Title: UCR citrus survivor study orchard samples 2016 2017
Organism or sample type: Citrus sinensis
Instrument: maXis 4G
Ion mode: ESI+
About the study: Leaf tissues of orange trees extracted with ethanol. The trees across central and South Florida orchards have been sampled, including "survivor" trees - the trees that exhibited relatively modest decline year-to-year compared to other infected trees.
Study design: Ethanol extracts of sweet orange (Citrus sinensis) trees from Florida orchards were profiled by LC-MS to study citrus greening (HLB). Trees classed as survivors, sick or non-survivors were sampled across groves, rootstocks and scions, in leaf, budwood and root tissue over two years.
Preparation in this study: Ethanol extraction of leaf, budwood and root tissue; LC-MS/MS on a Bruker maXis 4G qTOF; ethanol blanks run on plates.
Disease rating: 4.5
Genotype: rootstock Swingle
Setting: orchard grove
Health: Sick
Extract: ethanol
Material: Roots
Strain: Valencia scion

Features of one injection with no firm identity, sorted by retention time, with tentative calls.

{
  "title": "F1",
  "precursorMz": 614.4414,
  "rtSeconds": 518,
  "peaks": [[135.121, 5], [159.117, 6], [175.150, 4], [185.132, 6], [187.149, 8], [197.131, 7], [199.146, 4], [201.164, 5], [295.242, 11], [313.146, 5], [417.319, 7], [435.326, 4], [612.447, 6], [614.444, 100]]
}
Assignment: Ion formula probably C37H60NO6+.
Peak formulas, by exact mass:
  m/z 614.444 precursor
  m/z 435.326 C30H43O2+
  m/z 417.319 C23H45O6+
  m/z 295.242 C22H31+
  m/z 201.164 C15H21+
  m/z 199.146 C15H19+
  m/z 197.131 C15H17+
  m/z 187.149 C14H19+
  m/z 185.132 C14H17+
  m/z 159.117 C12H15+

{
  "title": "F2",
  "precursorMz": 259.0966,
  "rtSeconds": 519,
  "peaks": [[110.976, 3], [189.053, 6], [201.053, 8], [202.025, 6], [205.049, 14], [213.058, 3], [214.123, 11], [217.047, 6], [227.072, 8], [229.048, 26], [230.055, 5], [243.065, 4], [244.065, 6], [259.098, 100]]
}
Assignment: C15H15O4+; most likely C15H14O4 as [M+H]+. No structure assigned.
Peak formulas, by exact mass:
  m/z 259.098 precursor
  m/z 243.065 C14H11O4+ loss of CH4
  m/z 229.048 C13H9O4+ loss of C2H6
  m/z 227.072 C14H11O3+ loss of CH4O
  m/z 205.049 C11H9O4+ loss of C4H6
  m/z 201.053 C12H9O3+ loss of C3H6O
  m/z 189.053 C11H9O3+ loss of C4H6O

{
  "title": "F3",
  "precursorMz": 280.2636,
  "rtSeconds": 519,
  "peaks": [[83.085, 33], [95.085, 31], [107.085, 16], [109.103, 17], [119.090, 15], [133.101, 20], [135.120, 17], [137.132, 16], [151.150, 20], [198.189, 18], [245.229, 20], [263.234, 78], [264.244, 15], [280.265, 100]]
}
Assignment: Tentatively the lipid FA 18:2 amide (C18H33NO, [M+H]+).
Peak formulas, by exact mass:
  m/z 280.265 precursor
  m/z 263.234 C18H31O+ loss of NH3
  m/z 137.132 C10H17+
  m/z 133.101 C10H13+
  m/z 107.085 C8H11+
  m/z 95.085 C7H11+
  m/z 83.085 C6H11+

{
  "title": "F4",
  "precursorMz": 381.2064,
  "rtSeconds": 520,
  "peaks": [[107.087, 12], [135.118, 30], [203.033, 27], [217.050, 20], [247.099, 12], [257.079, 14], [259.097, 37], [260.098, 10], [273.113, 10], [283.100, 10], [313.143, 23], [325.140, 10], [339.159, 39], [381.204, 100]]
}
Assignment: C24H29O4+; most likely C24H28O4 as [M+H]+. No structure assigned.
Peak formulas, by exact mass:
  m/z 381.204 precursor
  m/z 339.159 C21H23O4+ loss of C3H6
  m/z 313.143 C19H21O4+ loss of C5H8
  m/z 273.113 C16H17O4+
  m/z 259.097 C15H15O4+
  m/z 257.079 C15H13O4+
  m/z 217.050 C12H9O4+
  m/z 203.033 C11H7O4+
  m/z 135.118 C10H15+
Structure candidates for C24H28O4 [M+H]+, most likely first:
  Kinocoumarin, C=CC(C)(C)C1=Cc2c(c(C(C)(C)C=C)c3oc(=O)ccc3c2O)OC1(C)C: 0.08
  Clausarin, C=CC(C)(C)c1cc2c(O)c3c(c(C(C)(C)C=C)c2oc1=O)OC(C)(C)C=C3: 0.06
  not listed: 0.86

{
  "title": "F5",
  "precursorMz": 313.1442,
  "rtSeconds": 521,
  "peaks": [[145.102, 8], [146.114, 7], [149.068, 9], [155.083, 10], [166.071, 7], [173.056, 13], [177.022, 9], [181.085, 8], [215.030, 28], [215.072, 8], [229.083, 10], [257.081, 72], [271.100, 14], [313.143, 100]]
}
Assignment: C19H21O4+; most likely C19H20O4 as [M+H]+. No structure assigned.

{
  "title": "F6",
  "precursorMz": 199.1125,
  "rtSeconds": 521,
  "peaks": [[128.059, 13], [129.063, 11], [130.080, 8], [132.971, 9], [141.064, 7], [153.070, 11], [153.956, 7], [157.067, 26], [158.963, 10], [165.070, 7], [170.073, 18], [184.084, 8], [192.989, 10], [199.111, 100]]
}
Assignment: Composition C14H15O+; not identified further. This scan alone may not settle the call.

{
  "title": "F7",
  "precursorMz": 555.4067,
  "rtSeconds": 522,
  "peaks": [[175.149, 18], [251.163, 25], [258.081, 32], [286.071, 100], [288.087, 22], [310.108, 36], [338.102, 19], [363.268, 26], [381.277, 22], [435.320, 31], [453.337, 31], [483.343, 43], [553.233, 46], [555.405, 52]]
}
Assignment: Ion formula probably C35H55O5+. This scan alone may not settle the call.

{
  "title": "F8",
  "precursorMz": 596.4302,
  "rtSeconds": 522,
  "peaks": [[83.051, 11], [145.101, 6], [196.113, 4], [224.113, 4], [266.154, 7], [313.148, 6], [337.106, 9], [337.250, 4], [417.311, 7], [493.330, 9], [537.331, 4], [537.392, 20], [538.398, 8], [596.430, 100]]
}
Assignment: Ion formula probably C37H58NO5+. Another ion of the same compound would help confirm this.
Peak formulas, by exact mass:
  m/z 596.430 precursor
  m/z 537.392 C35H53O4+ loss of C2H5NO
  m/z 493.330 C32H45O4+
  m/z 417.311 C30H41O+
  m/z 337.250 C24H33O+
  m/z 266.154 C18H20NO+
  m/z 196.113 C14H14N+
  m/z 145.101 C11H13+

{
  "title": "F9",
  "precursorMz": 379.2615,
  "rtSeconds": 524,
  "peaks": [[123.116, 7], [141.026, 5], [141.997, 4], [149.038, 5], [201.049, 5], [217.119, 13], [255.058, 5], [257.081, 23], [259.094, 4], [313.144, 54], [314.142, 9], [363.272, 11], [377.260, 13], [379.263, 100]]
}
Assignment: Composition C24H36NaO2+; not identified further. Another ion of the same compound would help confirm this.

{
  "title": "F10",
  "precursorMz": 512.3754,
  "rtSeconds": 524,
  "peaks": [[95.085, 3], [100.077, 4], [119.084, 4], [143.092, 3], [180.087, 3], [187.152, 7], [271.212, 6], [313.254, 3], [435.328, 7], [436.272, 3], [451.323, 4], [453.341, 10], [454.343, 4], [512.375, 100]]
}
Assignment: By mass alone: 100.077 C5H10NO+. No formula scored well. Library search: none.

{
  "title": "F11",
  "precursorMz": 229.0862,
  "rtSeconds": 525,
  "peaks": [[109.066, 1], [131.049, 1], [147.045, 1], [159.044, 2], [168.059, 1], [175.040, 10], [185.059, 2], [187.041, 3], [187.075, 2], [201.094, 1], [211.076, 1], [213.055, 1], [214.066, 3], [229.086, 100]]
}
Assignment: Composition C14H13O3+; not identified further. This scan alone may not settle the call.

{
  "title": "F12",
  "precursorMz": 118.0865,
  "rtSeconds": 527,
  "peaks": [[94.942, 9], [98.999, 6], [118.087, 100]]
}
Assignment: Composition C5H12NO2+; not identified further. This scan alone may not settle the call.

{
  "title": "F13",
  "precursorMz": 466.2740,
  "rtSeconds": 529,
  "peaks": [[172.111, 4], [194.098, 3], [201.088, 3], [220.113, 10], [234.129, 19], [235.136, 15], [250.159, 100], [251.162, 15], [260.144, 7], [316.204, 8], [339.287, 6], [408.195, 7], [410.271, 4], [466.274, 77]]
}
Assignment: Ranked ion formulas (unconfirmed): C24H40N3O4S+, score 0.14. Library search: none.

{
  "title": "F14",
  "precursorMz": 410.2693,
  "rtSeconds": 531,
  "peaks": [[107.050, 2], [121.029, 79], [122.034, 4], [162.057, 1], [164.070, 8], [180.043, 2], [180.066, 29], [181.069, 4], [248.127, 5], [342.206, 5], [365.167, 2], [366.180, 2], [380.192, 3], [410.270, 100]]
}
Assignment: Ion formula probably C26H36NO3+. This scan alone may not settle the call.
Peak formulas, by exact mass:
  m/z 410.270 precursor
  m/z 342.206 C21H28NO3+ loss of C5H8
  m/z 248.127 C14H18NO3+
  m/z 180.066 C9H10NO3+
  m/z 164.070 C9H10NO2+
  m/z 121.029 C7H5O2+

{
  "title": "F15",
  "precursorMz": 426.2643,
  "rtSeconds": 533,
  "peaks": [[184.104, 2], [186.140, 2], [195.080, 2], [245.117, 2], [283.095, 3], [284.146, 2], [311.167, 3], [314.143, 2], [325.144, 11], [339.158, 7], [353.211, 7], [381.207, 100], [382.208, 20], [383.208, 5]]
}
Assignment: Ion formula probably C26H36NO4+. This scan alone may not settle the call.
Peak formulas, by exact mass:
  m/z 381.207 C24H29O4+ loss of C2H7N
  m/z 353.211 C23H29O3+ loss of C3H7NO
  m/z 339.158 C21H23O4+ loss of C5H13N
  m/z 325.144 C20H21O4+

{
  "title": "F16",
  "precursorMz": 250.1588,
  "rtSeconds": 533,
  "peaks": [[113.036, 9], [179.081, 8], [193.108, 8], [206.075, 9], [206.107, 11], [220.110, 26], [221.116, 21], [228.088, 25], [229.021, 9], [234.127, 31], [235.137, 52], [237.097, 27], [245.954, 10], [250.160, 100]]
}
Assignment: C18H20N+; most likely C18H19N as [M+H]+. No structure assigned.

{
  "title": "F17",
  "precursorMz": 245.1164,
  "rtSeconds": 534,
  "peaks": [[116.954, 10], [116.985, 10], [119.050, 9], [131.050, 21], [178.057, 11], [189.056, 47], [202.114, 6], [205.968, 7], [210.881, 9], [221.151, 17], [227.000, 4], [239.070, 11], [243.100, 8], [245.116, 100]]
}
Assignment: Tentatively Osthole, COc1ccc2ccc(=O)oc2c1CC=C(C)C or a related isomer (C15H16O3, [M+H]+).

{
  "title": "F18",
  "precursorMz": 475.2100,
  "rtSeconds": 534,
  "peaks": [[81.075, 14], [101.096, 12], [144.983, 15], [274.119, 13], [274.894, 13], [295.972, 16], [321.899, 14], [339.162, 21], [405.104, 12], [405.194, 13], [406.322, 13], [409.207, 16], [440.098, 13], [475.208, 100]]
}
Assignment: Ion formula probably C27H32NaO6+. Another ion of the same compound would help confirm this. Some main peaks are unassigned, so the spectrum may be mixed.

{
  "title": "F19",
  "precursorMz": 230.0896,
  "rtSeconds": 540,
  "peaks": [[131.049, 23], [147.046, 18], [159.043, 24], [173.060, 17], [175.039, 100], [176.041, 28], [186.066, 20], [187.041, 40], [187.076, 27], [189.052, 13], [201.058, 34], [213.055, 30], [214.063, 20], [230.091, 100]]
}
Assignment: C14H13O3+; most likely C14H12O3 as [M+H]+. No structure assigned. The selected precursor is its M+1 isotope peak.

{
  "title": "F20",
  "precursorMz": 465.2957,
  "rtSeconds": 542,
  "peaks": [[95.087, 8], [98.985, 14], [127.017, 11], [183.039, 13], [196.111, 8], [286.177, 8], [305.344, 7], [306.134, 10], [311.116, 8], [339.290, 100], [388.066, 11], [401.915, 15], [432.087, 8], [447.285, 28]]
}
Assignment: C23H46O7P+; most likely C23H45O7P as [M+H]+. No structure assigned. This scan alone may not settle the call.
Peak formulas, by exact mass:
  m/z 447.285 C23H44O6P+ loss of H2O
  m/z 339.290 C21H39O3+
  m/z 98.985 H4O4P+
Structure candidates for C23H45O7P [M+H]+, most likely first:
  CCCCCCCCC=CCCCCCCCC(=O)OCC(O)COP(=O)(O)OCC: 0.27
  CCCCCCCCC=CCCCCCCCC(=O)OCC(O)COP(=O)(OC)OC: 0.22
  not listed: 0.51

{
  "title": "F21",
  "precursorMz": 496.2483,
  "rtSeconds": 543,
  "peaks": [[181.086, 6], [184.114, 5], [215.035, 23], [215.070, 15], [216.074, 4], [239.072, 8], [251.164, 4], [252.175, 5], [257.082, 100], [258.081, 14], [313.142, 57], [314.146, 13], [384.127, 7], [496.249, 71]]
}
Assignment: Ion formula probably C32H34NO4+.
Peak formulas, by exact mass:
  m/z 496.249 precursor
  m/z 313.142 C19H21O4+
  m/z 257.082 C15H13O4+
  m/z 252.175 C18H22N+
  m/z 251.164 C15H23O3+
  m/z 239.072 C15H11O3+
  m/z 215.070 C13H11O3+
  m/z 215.035 C12H7O4+
  m/z 181.086 C10H13O3+

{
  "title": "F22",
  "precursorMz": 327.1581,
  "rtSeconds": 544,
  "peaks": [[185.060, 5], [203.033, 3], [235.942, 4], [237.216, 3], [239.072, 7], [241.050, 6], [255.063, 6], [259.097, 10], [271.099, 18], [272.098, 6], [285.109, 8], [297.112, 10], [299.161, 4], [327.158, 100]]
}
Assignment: Ion formula probably C20H23O4+.

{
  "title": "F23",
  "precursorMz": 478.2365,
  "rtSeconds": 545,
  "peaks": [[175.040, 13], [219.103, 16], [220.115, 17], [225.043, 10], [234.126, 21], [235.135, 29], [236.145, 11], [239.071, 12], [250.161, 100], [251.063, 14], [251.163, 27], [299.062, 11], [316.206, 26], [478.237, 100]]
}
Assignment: Reads as siloxane background ion. This scan alone may not settle the call.

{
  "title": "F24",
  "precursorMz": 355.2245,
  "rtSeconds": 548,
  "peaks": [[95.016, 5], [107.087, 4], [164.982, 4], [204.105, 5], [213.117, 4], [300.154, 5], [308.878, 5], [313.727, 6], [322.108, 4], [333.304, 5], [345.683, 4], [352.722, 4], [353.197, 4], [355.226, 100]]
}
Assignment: Ion formula probably C21H32NaO3+. Another ion of the same compound would help confirm this.

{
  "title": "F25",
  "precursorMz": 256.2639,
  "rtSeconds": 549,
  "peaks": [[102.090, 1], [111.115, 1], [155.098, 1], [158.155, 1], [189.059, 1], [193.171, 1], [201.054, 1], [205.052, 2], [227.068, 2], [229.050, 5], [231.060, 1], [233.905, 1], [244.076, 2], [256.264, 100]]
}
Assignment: Ion formula probably C16H34NO+. This scan alone may not settle the call.

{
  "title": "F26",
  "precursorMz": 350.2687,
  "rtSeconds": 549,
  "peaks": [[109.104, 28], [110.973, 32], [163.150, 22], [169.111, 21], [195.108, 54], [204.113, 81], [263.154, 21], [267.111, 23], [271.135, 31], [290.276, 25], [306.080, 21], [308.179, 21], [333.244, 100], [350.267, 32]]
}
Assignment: Composition C21H36NO3+; not identified further. Some main peaks are unassigned, so the spectrum may be mixed.

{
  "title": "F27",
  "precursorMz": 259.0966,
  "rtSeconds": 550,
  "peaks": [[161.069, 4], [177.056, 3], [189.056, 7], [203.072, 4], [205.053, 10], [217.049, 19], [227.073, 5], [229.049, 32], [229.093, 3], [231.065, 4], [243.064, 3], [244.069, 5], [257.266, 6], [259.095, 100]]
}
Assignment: C15H15O4+; most likely C15H14O4 as [M+H]+. No structure assigned.
Peak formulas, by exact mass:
  m/z 259.095 precursor
  m/z 243.064 C14H11O4+ loss of CH4
  m/z 231.065 C13H11O4+ loss of C2H4
  m/z 229.049 C13H9O4+ loss of C2H6
  m/z 217.049 C12H9O4+ loss of C3H6
  m/z 203.072 C12H11O3+ loss of C3H4O
  m/z 189.056 C11H9O3+ loss of C4H6O

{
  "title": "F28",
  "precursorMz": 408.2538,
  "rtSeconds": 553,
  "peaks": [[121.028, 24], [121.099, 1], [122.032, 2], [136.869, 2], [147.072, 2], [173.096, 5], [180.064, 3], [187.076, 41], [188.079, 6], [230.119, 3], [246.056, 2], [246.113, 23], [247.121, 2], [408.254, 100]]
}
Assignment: Ion formula probably C26H34NO3+. This scan alone may not settle the call.
Peak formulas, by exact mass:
  m/z 408.254 precursor
  m/z 246.113 C14H16NO3+
  m/z 187.076 C12H11O2+
  m/z 180.064 C9H10NO3+
  m/z 173.096 C12H13O+
  m/z 121.028 C7H5O2+

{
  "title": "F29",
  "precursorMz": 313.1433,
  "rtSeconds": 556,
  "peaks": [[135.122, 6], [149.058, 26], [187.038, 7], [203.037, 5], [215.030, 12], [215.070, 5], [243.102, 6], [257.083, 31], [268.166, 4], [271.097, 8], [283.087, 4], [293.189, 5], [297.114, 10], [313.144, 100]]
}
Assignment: C19H21O4+; most likely C19H20O4 as [M+H]+. No structure assigned.
